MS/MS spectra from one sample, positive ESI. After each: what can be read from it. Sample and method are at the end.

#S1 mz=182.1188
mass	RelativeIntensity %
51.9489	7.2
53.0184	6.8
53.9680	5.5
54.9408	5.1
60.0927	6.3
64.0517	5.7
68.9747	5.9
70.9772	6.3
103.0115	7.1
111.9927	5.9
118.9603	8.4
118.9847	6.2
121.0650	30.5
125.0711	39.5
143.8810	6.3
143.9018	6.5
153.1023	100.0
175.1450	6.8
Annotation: By mass alone: 121.0650 C8H9O+. No formula scored well. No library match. It comes off at 138 s.

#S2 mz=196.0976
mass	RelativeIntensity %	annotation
62.9113	5.2
67.9318	4.9
70.0653	36.0	C4H8N+
79.9500	4.8
89.0600	6.4	C4H9O2+
104.8502	4.3
133.0854	9.0
137.8518	4.9
145.1848	5.4
150.0914	100.0	C9H12NO+ (CH2O2 lost)
152.8663	5.1
152.9841	7.6
157.8568	5.9
167.1176	7.2
173.1762	5.9
181.8636	6.1
182.1083	5.4
Annotation: Likely formula C10H13NO3 ([M+H]+, ion C10H14NO3+). (p = 0.90). It comes off at 145 s.
Structure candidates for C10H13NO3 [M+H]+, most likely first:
alpha-Methyl-m-tyrosine, CC(N)(Cc1cccc(O)c1)C(=O)O, p=0.24
none of these, p=0.76

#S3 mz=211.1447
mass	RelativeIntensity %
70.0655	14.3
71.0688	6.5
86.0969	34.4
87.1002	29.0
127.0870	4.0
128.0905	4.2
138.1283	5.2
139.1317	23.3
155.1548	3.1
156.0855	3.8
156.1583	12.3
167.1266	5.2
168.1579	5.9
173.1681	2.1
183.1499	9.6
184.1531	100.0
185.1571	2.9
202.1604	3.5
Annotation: Likely formula C11H18N2O2 ([M+H]+, ion C11H19N2O2+). Some main peaks are unassigned, so the spectrum may be mixed. It comes off at 389 s.

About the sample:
Organism: Pseudonocardia
Study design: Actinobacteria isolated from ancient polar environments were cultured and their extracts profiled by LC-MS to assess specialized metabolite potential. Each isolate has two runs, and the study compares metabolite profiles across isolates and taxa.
This injection: strain: KRD184
Study: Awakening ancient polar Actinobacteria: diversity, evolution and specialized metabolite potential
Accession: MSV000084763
